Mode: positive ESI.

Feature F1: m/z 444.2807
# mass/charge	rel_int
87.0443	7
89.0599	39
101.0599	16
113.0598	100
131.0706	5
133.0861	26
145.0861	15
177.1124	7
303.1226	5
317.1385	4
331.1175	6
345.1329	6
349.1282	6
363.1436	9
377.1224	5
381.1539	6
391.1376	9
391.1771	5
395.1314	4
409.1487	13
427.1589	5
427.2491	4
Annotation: Tentatively CCOC(=O)CCOCCOCCOCCOCCOCCOCCOCCO or a related isomer (C19H38O10, [M+NH4]+). Confidence 0.51. RT 5.1 min.
Peak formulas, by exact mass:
  87.0443 C4H7O2+
  89.0599 C4H9O2+
  101.0599 C5H9O2+
  113.0598 C6H9O2+
  131.0706 C6H11O3+
  133.0861 C6H13O3+
  145.0861 C7H13O3+
  177.1124 C8H17O4+
Possible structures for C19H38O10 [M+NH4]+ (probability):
  CCOC(=O)CCOCCOCCOCCOCCOCCOCCOCCO 22%
  COCCOCCOCCOCCOCCOCCOCCOCCC(=O)OC 3%
  not listed 75%

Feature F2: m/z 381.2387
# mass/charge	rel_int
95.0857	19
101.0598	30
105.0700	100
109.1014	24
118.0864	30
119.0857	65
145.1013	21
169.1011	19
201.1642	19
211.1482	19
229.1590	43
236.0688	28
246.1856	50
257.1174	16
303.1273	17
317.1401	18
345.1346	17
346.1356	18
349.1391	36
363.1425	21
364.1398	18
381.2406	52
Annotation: Small ions: 169.1011 C13H13+, 145.1013 C11H13+, 119.0857 C9H11+, 118.0864 C5H12NO2+, 109.1014 C8H13+, 105.0700 C8H9+, 101.0598 C5H9O2+, 95.0857 C7H11+. Formula candidates: C20H33N2O5+ 0.29. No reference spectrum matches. RT 5.2 min.

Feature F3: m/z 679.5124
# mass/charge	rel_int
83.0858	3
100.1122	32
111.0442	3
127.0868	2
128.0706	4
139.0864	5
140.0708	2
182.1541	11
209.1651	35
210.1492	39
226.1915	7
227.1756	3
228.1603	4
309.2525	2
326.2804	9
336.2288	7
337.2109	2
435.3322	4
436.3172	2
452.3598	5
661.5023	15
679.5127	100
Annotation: Tentatively O=C1CCCCC(=O)NCCCCCCNC(=O)CCCCC(=O)NCCCCCCNC(=O)CCCCC(=O)NCCCCCCN1 or a related isomer (C36H66N6O6, [M+H]+). Confidence 0.51. RT 5.3 min.
Peak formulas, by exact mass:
  83.0858 C6H11+
  100.1122 C6H14N+
  111.0442 C6H7O2+
  127.0868 C6H11N2O+
  128.0706 C6H10NO2+
  139.0864 C7H11N2O+
  140.0708 C7H10NO2+
  182.1541 C11H20NO+
  209.1651 C12H21N2O+
  210.1492 C12H20NO2+
  226.1915 C12H24N3O+
  227.1756 C12H23N2O2+
  228.1603 C12H22NO3+
  326.2804 C18H36N3O2+
  336.2288 C18H30N3O3+
  435.3322 C24H43N4O3+
  436.3172 C24H42N3O4+
  452.3598 C24H46N5O3+
  661.5023 C36H65N6O5+
  679.5127 C36H67N6O6+ (precursor)
Possible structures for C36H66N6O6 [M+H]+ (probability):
  O=C1CCCCC(=O)NCCCCCCNC(=O)CCCCC(=O)NCCCCCCNC(=O)CCCCC(=O)NCCCCCCN1 35%
  not listed 65%

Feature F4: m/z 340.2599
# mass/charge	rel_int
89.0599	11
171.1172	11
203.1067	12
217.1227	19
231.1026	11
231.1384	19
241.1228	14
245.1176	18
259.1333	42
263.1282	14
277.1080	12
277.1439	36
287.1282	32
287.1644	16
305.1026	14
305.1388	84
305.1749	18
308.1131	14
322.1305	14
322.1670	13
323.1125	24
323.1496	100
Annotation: Tentative composition C18H34N3O3+. The call may need more than this one scan. Some main peaks are unassigned, so the spectrum may be mixed. RT 5.3 min.

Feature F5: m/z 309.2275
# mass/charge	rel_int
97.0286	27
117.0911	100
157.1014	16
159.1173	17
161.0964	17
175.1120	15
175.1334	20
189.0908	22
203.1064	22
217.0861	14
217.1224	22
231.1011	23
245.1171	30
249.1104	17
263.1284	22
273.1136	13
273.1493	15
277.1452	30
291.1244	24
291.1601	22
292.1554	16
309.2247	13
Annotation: Likely formula C15H32O6 ([M+H]+, ion C15H33O6+). Some main peaks are unassigned, so the spectrum may be mixed. RT 5.4 min.

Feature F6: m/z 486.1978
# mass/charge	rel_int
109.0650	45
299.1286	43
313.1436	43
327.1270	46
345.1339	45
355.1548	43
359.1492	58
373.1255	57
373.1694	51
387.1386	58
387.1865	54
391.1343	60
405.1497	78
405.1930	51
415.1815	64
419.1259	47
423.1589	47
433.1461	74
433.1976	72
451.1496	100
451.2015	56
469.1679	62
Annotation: Ion formula C22H32NO11+; adduct and structure open. RT 5.5 min.

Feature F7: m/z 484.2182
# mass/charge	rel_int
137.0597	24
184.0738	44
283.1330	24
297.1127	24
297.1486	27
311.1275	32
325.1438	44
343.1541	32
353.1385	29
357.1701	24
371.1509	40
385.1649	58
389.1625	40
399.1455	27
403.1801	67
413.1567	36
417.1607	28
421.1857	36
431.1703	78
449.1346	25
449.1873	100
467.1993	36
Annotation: No confident formula. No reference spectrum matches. RT 5.5 min.

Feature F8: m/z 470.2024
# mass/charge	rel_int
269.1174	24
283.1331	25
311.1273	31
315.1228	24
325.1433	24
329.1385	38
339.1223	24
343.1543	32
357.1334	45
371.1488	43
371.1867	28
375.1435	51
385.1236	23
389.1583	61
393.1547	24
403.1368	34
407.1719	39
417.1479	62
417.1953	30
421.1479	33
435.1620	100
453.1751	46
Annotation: Likely formula C22H28O10 ([M+NH4]+, ion C22H32NO10+). Confidence 0.95. RT 5.5 min.
Peak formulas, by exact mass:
  311.1273 C19H19O4+
  325.1433 C20H21O4+
  329.1385 C19H21O5+
  339.1223 C20H19O5+
  343.1543 C20H23O5+
  357.1334 C20H21O6+
  371.1488 C21H23O6+
  375.1435 C20H23O7+
  393.1547 C20H25O8+
  407.1719 C21H27O8+
  453.1751 C22H29O10+

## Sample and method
Source given for the study: Ocean Environmental Samples
Mass spectrometer: Q Exactive
Study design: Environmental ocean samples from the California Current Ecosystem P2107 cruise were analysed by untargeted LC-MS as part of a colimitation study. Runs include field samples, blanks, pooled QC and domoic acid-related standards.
Run details: method: Q Exactive
Data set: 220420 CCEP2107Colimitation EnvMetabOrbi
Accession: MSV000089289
